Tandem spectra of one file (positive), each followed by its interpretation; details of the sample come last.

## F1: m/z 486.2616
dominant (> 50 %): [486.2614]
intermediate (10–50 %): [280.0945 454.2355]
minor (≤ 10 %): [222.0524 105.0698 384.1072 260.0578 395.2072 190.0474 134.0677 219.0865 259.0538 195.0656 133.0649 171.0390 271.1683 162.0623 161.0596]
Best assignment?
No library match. No confident formula. Losses from the precursor: CH4O to 454.2355. Low-mass fragments fit 105.0698 C8H9+. Eluted at 748 s.

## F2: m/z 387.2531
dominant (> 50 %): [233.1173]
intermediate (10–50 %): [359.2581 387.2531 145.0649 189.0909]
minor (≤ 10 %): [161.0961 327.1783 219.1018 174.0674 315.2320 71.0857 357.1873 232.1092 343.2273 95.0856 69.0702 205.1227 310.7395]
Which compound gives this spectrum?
Tentative composition C24H35O4+. Estimated probability 0.76. Eluted at 742 s.
Assigned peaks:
- 145.0649 C10H9O+
- 161.0961 C11H13O+
- 189.0909 C12H13O2+
- 219.1018 C13H15O3+
- 233.1173 C14H17O3+
- 315.2320 C21H31O2+ (loss of C3H4O2)
- 359.2581 C23H35O3+ (loss of CO)
- 387.2531 C24H35O4+ precursor
Structure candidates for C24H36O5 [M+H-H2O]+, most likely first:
- Berkchaetoazaphilone C, CCCCCCCCCC(=O)CC1C2=COC(CC(C)O)=CC2=CC(=O)C1(C)O: 25%
- other: 75%

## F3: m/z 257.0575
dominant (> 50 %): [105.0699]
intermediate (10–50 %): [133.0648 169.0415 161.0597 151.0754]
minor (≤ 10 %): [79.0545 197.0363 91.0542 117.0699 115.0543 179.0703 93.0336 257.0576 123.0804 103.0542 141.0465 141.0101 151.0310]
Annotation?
Tentative composition C12H14ClO4+. Estimated probability 0.67. Eluted at 752 s.
Assigned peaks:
- 79.0545 C6H7+
- 91.0542 C7H7+
- 93.0336 C6H5O+
- 105.0699 C8H9+
- 115.0543 C9H7+
- 117.0699 C9H9+
- 133.0648 C9H9O+
- 151.0754 C9H11O2+
- 161.0597 C10H9O2+ (loss of C2H5ClO2)
- 169.0415 C9H10ClO+ (loss of C3H4O3)
- 179.0703 C10H11O3+ (loss of C2H3ClO)
- 197.0363 C10H10ClO2+ (loss of C2H4O2)
- 257.0576 C12H14ClO4+ precursor

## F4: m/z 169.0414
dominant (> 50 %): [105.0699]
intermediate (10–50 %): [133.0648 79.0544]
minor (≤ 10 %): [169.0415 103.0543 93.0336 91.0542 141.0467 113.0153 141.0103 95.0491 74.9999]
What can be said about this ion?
Tentative composition C9H10ClO+. Estimated probability 0.84. Eluted at 754 s.
Assigned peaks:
- 79.0544 C6H7+ (loss of C3H3ClO)
- 91.0542 C7H7+ (loss of C2H3ClO)
- 93.0336 C6H5O+ (loss of C3H5Cl)
- 103.0543 C8H7+ (loss of CH3ClO)
- 105.0699 C8H9+ (loss of CHClO)
- 113.0153 C6H6Cl+ (loss of C3H4O)
- 133.0648 C9H9O+ (loss of HCl)
- 141.0467 C8H10Cl+ (loss of CO)
- 169.0415 C9H10ClO+ precursor

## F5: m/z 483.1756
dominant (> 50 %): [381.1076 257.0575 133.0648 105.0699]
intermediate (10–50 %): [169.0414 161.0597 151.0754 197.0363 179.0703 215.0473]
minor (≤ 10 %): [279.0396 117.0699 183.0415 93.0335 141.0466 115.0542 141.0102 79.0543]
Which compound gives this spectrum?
Tentatively Chlorovaltrate K, CC(=O)OC1CC2C(COC(=O)CC(C)C)=COC(OC(=O)CC(C)C)C2C1(O)CCl (C22H33ClO8, [M+Na]+). Class: Prenol lipids. Estimated probability 0.60. Eluted at 751 s.
Assigned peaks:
- 93.0335 C6H5O+
- 105.0699 C8H9+
- 117.0699 C9H9+
- 133.0648 C9H9O+
- 151.0754 C9H11O2+
- 161.0597 C10H9O2+
- 169.0414 C9H10ClO+
- 179.0703 C10H11O3+
- 279.0396 C12H13ClNaO4+
- 381.1076 C17H23ClNaO6+
Structure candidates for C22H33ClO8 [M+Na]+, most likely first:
- Chlorovaltrate K, CC(=O)OC1CC2C(COC(=O)CC(C)C)=COC(OC(=O)CC(C)C)C2C1(O)CCl: 60%
- CC(=O)OC1(CCl)C(O)CC2C(COC(=O)CC(C)C)=COC(OC(=O)CC(C)C)C21 (in silico): 3%
- other: 37%

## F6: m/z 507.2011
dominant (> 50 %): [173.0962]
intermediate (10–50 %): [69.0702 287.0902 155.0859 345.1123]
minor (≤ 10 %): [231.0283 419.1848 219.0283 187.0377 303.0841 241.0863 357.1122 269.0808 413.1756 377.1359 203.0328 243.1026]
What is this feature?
Tentative composition C29H31O8+. Estimated probability 0.77. Eluted at 737 s.
Assigned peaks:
- 69.0702 C5H9+
- 155.0859 C12H11+
- 173.0962 C12H13O+
- 219.0283 C11H7O5+
- 231.0283 C12H7O5+
- 241.0863 C15H13O3+
- 269.0808 C16H13O4+
- 345.1123 C22H17O4+
- 357.1122 C23H17O4+
- 413.1756 C27H25O4+ (loss of C2H6O4)
- 419.1848 C26H27O5+ (loss of C3H4O3)

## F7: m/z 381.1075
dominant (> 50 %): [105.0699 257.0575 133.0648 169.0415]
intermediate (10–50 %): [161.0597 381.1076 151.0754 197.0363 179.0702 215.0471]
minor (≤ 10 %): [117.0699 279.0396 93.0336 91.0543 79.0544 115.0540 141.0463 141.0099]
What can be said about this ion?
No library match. Formula candidates: C16H23NaO7P+, score 0.15. Low-mass fragments fit 117.0699 C9H9+, 105.0699 C8H9+, 93.0336 C6H5O+. Eluted at 751 s.

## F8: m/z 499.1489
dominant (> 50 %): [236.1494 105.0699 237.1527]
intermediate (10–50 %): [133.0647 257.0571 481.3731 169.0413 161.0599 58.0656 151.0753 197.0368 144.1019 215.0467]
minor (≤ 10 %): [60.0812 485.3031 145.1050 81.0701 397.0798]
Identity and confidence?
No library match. No confident formula. Low-mass fragments fit 144.1019 C7H14NO2+, 105.0699 C8H9+, 81.0701 C6H9+, 60.0812 C3H10N+, 58.0656 C3H8N+. Eluted at 752 s.

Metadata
Acquired on: Q Exactive
Preparation in this study: Natural product library plates analysed by LC-MS/MS, Q Exactive, positive ionisation mode.
Material: natural product library plate
Method: Q Exactive, positive mode
Dataset: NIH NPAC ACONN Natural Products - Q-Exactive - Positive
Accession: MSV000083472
